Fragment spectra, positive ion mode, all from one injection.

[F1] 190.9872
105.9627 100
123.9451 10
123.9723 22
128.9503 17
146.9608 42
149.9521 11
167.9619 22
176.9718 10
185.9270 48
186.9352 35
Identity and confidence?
Likely inorganic or metal-containing ion. Retention time: 1.6 min.

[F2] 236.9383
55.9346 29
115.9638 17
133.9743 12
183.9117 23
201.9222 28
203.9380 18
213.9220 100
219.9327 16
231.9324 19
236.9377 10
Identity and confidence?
Likely inorganic or metal-containing ion. Retention time: 1.6 min.

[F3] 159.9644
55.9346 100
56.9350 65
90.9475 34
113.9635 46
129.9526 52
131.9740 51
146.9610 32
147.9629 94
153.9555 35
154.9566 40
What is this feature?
Likely inorganic or metal-containing ion. Retention time: 1.6 min.

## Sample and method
Sample metadata: method: laboratory 16; run type: pooled QC
Title: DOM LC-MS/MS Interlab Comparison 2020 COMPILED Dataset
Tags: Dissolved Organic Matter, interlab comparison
